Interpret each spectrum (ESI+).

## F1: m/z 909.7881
strong (>30%): 67.055 [C5H7+] 69.071 [C5H9+] 79.055 [C6H7+] 81.071 [C6H9+] 83.086 [C6H11+] 93.070 [C7H9+] 95.086 [C7H11+] 107.086 [C8H11+] 109.102 [C8H13+] 613.480 [C34H65N2O7+]
medium (5-30%): 71.086 [C5H11+] 91.055 [C7H7+] 97.102 [C7H13+] 105.070 [C8H9+] 119.085 [C9H11+] 121.101 [C9H13+] 133.101 [C10H13+] 135.117 [C10H15+] 184.073 599.503 [C34H67N2O6+] 617.514 [C34H69N2O7+] 618.516
Best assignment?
Tentative composition C54H105N2O8+. This ion alone may not settle the call. Elutes at 697 s.

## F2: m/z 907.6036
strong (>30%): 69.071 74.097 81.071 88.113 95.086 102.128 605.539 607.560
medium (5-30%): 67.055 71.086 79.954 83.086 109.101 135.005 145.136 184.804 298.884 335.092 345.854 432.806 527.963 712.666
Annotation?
Low-mass fragments fit 109.101 C8H13+, 102.128 C6H16N+, 95.086 C7H11+, 88.113 C5H14N+, 83.086 C6H11+, 81.071 C6H9+, 74.097 C4H12N+, 71.086 C5H11+, 69.071 C5H9+, 67.055 C5H7+. No confident formula. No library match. Elutes at 906 s.

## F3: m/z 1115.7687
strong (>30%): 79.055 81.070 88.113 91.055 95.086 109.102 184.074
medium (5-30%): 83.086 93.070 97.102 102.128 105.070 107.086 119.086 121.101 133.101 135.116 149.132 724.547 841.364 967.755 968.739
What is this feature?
Low-mass fragments fit 149.132 C11H17+, 133.101 C10H13+, 121.101 C9H13+, 119.086 C9H11+, 109.102 C8H13+, 107.086 C8H11+, 105.070 C8H9+, 102.128 C6H16N+, 97.102 C7H13+, 95.086 C7H11+, 93.070 C7H9+, 91.055 C7H7+, 88.113 C5H14N+, 83.086 C6H11+, 81.070 C6H9+, 79.055 C6H7+. Often a marker: 91.055 (benzyl or tropylium); isomers are possible. No confident formula. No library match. Elutes at 718 s.

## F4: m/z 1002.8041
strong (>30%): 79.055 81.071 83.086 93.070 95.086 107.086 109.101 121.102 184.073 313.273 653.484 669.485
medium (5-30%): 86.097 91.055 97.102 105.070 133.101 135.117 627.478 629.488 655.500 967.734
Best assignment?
Low-mass fragments fit 135.117 C10H15+, 133.101 C10H13+, 121.102 C9H13+, 109.101 C8H13+, 107.086 C8H11+, 105.070 C8H9+, 97.102 C7H13+, 95.086 C7H11+, 93.070 C7H9+, 91.055 C7H7+, 86.097 C5H12N+, 83.086 C6H11+, 81.071 C6H9+, 79.055 C6H7+. Often a marker: 91.055 (benzyl or tropylium); isomers are possible. No confident formula. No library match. Elutes at 660 s.

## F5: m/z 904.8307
strong (>30%): 67.055 [C5H7+] 69.071 [C5H9+] 81.070 [C6H9+] 83.086 [C6H11+] 95.086 [C7H11+] 109.102 [C8H13+] 603.532 604.537 605.548 606.553
medium (5-30%): 71.086 [C5H11+] 74.097 79.055 [C6H7+] 85.102 [C6H13+] 88.113 97.102 [C7H13+] 121.101 [C9H13+] 123.117 [C9H15+] 135.117 [C10H15+] 577.519 [C37H69O4+] 601.518 602.520
What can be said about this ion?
Ion formula C57H110NO6+; adduct and structure open. Likely class: Glycerolipids. Elutes at 866 s.

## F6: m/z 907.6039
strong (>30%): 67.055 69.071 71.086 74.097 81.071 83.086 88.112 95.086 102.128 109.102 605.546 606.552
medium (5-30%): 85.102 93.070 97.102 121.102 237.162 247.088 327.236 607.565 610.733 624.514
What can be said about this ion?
Low-mass fragments fit 121.102 C9H13+, 109.102 C8H13+, 102.128 C6H16N+, 97.102 C7H13+, 95.086 C7H11+, 93.070 C7H9+, 88.112 C5H14N+, 85.102 C6H13+, 83.086 C6H11+, 81.071 C6H9+, 74.097 C4H12N+, 71.086 C5H11+, 69.071 C5H9+, 67.055 C5H7+. No confident formula. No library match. Elutes at 874 s.

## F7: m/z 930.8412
strong (>30%): 67.055 [C5H7+] 69.071 [C5H9+] 81.071 [C6H9+] 83.086 [C6H11+] 93.070 [C7H9+] 95.086 [C7H11+] 109.102 [C8H13+] 121.102 [C9H13+] 628.537 629.548 630.553 631.559 [C40H73NO4+•] 632.566 [C40H74NO4+]
medium (5-30%): 71.061 71.086 [C5H11+] 79.055 [C6H7+] 97.102 [C7H13+] 107.086 [C8H11+] 123.117 [C9H15+] 604.539 606.556 633.573 [C40H75NO4+•]
Identity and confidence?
Tentative composition C59H112NO6+. Elutes at 798 s.

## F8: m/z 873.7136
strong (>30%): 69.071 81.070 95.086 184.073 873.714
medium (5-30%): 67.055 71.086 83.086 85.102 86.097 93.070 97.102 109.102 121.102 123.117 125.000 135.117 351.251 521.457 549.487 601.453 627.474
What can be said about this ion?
Low-mass fragments fit 135.117 C10H15+, 123.117 C9H15+, 121.102 C9H13+, 109.102 C8H13+, 97.102 C7H13+, 95.086 C7H11+, 93.070 C7H9+, 86.097 C5H12N+, 85.102 C6H13+, 83.086 C6H11+, 81.070 C6H9+, 71.086 C5H11+, 69.071 C5H9+, 67.055 C5H7+. No confident formula. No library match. Elutes at 699 s.

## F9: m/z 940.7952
strong (>30%): 67.055 [C5H7+] 69.071 [C5H9+] 71.086 [C5H11+] 79.055 [C6H7+] 81.071 [C6H9+] 83.086 [C6H11+] 88.113 [C5H14N+] 91.055 [C7H7+] 93.070 [C7H9+] 95.086 [C7H11+] 109.102 [C8H13+] 121.101 [C9H13+] 577.519
medium (5-30%): 105.070 [C8H9+] 107.086 [C8H11+] 119.086 [C9H11+] 131.085 [C10H11+] 135.117 [C10H15+] 145.101 [C11H13+] 575.502 641.508 667.530 [C41H72NaO5+]
Which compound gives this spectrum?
Tentative composition C57H107NNaO7+. This ion alone may not settle the call. Elutes at 733 s.

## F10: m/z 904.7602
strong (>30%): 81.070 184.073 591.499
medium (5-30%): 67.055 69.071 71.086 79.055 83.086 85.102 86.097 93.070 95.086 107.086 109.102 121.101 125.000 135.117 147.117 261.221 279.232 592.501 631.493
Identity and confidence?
Low-mass fragments fit 147.117 C11H15+, 135.117 C10H15+, 121.101 C9H13+, 109.102 C8H13+, 107.086 C8H11+, 95.086 C7H11+, 93.070 C7H9+, 86.097 C5H12N+, 85.102 C6H13+, 83.086 C6H11+, 81.070 C6H9+, 79.055 C6H7+, 71.086 C5H11+, 69.071 C5H9+, 67.055 C5H7+. No confident formula. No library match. Elutes at 676 s.

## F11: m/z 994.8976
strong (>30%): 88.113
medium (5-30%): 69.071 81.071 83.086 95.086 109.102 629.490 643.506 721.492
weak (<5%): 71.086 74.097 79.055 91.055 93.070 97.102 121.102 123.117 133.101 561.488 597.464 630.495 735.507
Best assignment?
Low-mass fragments fit 109.102 C8H13+, 95.086 C7H11+, 88.113 C5H14N+, 83.086 C6H11+, 81.071 C6H9+, 69.071 C5H9+. No confident formula. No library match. Elutes at 728 s.

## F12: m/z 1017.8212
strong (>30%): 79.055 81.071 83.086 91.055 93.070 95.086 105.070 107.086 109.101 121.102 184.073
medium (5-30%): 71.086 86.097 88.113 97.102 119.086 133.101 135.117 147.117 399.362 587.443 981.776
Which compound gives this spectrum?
Low-mass fragments fit 147.117 C11H15+, 135.117 C10H15+, 133.101 C10H13+, 121.102 C9H13+, 119.086 C9H11+, 109.101 C8H13+, 107.086 C8H11+, 105.070 C8H9+, 97.102 C7H13+, 95.086 C7H11+, 93.070 C7H9+, 91.055 C7H7+, 88.113 C5H14N+, 86.097 C5H12N+, 83.086 C6H11+, 81.071 C6H9+, 79.055 C6H7+, 71.086 C5H11+. Often a marker: 91.055 (benzyl or tropylium); isomers are possible. No confident formula. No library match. Elutes at 675 s.

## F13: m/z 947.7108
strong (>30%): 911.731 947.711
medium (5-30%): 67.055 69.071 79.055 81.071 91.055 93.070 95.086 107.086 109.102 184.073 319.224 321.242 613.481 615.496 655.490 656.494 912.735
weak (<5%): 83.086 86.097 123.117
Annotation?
Low-mass fragments fit 123.117 C9H15+, 109.102 C8H13+, 107.086 C8H11+, 95.086 C7H11+, 93.070 C7H9+, 91.055 C7H7+, 86.097 C5H12N+, 83.086 C6H11+, 81.071 C6H9+, 79.055 C6H7+, 69.071 C5H9+, 67.055 C5H7+. Often a marker: 91.055 (benzyl or tropylium); isomers are possible. No confident formula. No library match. Elutes at 676 s.

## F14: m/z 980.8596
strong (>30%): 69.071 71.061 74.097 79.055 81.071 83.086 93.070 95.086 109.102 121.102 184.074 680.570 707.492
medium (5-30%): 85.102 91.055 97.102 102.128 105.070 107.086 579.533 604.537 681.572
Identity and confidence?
Low-mass fragments fit 121.102 C9H13+, 109.102 C8H13+, 107.086 C8H11+, 105.070 C8H9+, 102.128 C6H16N+, 97.102 C7H13+, 95.086 C7H11+, 93.070 C7H9+, 91.055 C7H7+, 85.102 C6H13+, 83.086 C6H11+, 81.071 C6H9+, 79.055 C6H7+, 74.097 C4H12N+, 71.061 C3H7N2+, 69.071 C5H9+. Often a marker: 91.055 (benzyl or tropylium); isomers are possible. No confident formula. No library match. Elutes at 788 s.

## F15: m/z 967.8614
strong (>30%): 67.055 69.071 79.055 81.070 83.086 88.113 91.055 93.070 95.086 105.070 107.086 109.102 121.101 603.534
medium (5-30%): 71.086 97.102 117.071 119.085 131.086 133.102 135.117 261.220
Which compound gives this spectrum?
Low-mass fragments fit 135.117 C10H15+, 133.102 C10H13+, 131.086 C10H11+, 121.101 C9H13+, 119.085 C9H11+, 117.071 C9H9+, 109.102 C8H13+, 107.086 C8H11+, 105.070 C8H9+, 97.102 C7H13+, 95.086 C7H11+, 93.070 C7H9+, 91.055 C7H7+, 88.113 C5H14N+, 83.086 C6H11+, 81.070 C6H9+, 79.055 C6H7+, 71.086 C5H11+, 69.071 C5H9+, 67.055 C5H7+. Often a marker: 91.055 (benzyl or tropylium); isomers are possible. No confident formula. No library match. Elutes at 745 s.

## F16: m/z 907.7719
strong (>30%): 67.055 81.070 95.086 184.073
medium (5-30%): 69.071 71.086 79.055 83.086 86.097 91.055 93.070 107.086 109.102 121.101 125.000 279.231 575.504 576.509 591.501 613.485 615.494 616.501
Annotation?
Low-mass fragments fit 121.101 C9H13+, 109.102 C8H13+, 107.086 C8H11+, 95.086 C7H11+, 93.070 C7H9+, 91.055 C7H7+, 86.097 C5H12N+, 83.086 C6H11+, 81.070 C6H9+, 79.055 C6H7+, 71.086 C5H11+, 69.071 C5H9+, 67.055 C5H7+. No confident formula. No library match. Elutes at 682 s.

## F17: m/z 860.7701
strong (>30%): 67.055 [C5H7+] 69.071 [C5H9+] 71.086 [C5H11+] 81.071 [C6H9+] 83.086 [C6H11+] 95.086 [C7H11+] 97.101 [C7H13+] 109.102 [C8H13+] 577.518 578.523
medium (5-30%): 79.055 [C6H7+] 85.102 [C6H13+] 93.070 [C7H9+] 107.086 [C8H11+] 121.101 [C9H13+] 123.117 [C9H15+] 149.133 [C11H17+] 563.504 579.529 603.534 [C37H72NaO4+] 604.539 860.772 [C52H103NNaO6+ precursor]
Best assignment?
Tentative composition C52H103NNaO6+. This ion alone may not settle the call. Elutes at 796 s.

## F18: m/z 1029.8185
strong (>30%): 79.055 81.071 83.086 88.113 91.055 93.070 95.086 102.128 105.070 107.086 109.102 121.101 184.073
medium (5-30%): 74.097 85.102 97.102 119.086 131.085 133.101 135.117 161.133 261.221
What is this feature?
Low-mass fragments fit 161.133 C12H17+, 135.117 C10H15+, 133.101 C10H13+, 131.085 C10H11+, 121.101 C9H13+, 119.086 C9H11+, 109.102 C8H13+, 107.086 C8H11+, 105.070 C8H9+, 102.128 C6H16N+, 97.102 C7H13+, 95.086 C7H11+, 93.070 C7H9+, 91.055 C7H7+, 88.113 C5H14N+, 85.102 C6H13+, 83.086 C6H11+, 81.071 C6H9+, 79.055 C6H7+, 74.097 C4H12N+. Often a marker: 91.055 (benzyl or tropylium); isomers are possible. No confident formula. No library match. Elutes at 692 s.

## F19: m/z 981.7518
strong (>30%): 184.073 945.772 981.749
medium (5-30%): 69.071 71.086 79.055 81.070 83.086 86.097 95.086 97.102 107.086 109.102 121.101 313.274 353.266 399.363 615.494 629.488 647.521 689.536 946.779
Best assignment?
Low-mass fragments fit 121.101 C9H13+, 109.102 C8H13+, 107.086 C8H11+, 97.102 C7H13+, 95.086 C7H11+, 86.097 C5H12N+, 83.086 C6H11+, 81.070 C6H9+, 79.055 C6H7+, 71.086 C5H11+, 69.071 C5H9+. No confident formula. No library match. Elutes at 674 s.

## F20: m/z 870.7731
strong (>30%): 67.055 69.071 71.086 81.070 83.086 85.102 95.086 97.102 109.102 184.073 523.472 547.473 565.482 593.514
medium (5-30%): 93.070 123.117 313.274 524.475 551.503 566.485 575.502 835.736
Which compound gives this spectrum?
Low-mass fragments fit 123.117 C9H15+, 109.102 C8H13+, 97.102 C7H13+, 95.086 C7H11+, 93.070 C7H9+, 85.102 C6H13+, 83.086 C6H11+, 81.070 C6H9+, 71.086 C5H11+, 69.071 C5H9+, 67.055 C5H7+. No confident formula. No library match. Elutes at 710 s.

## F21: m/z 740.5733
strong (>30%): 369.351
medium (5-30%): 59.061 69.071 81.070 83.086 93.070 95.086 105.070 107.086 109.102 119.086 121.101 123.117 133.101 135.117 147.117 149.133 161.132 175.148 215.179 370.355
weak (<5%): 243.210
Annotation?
Low-mass fragments fit 161.132 C12H17+, 149.133 C11H17+, 147.117 C11H15+, 135.117 C10H15+, 133.101 C10H13+, 123.117 C9H15+, 121.101 C9H13+, 119.086 C9H11+, 109.102 C8H13+, 107.086 C8H11+, 105.070 C8H9+, 95.086 C7H11+, 93.070 C7H9+, 83.086 C6H11+, 81.070 C6H9+, 69.071 C5H9+, 59.061 C2H7N2+. No confident formula. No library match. Elutes at 701 s.

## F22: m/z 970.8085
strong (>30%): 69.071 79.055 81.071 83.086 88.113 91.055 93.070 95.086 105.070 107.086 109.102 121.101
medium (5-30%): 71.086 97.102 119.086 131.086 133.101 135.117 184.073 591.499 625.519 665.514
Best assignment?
Low-mass fragments fit 135.117 C10H15+, 133.101 C10H13+, 131.086 C10H11+, 121.101 C9H13+, 119.086 C9H11+, 109.102 C8H13+, 107.086 C8H11+, 105.070 C8H9+, 97.102 C7H13+, 95.086 C7H11+, 93.070 C7H9+, 91.055 C7H7+, 88.113 C5H14N+, 83.086 C6H11+, 81.071 C6H9+, 79.055 C6H7+, 71.086 C5H11+, 69.071 C5H9+. Often a marker: 91.055 (benzyl or tropylium); isomers are possible. No confident formula. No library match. Elutes at 699 s.

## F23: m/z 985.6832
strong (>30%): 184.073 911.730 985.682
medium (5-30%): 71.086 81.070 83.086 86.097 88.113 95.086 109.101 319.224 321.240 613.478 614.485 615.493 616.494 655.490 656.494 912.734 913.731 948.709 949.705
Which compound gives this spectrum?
Low-mass fragments fit 109.101 C8H13+, 95.086 C7H11+, 88.113 C5H14N+, 86.097 C5H12N+, 83.086 C6H11+, 81.070 C6H9+, 71.086 C5H11+. No confident formula. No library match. Elutes at 667 s.

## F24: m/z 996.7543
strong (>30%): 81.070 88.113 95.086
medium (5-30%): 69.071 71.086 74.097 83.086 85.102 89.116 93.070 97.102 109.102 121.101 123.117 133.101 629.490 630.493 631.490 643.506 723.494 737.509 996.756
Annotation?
Low-mass fragments fit 133.101 C10H13+, 123.117 C9H15+, 121.101 C9H13+, 109.102 C8H13+, 97.102 C7H13+, 95.086 C7H11+, 93.070 C7H9+, 88.113 C5H14N+, 85.102 C6H13+, 83.086 C6H11+, 81.070 C6H9+, 74.097 C4H12N+, 71.086 C5H11+, 69.071 C5H9+. No confident formula. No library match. Elutes at 729 s.

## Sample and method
Source: Homo sapiens
This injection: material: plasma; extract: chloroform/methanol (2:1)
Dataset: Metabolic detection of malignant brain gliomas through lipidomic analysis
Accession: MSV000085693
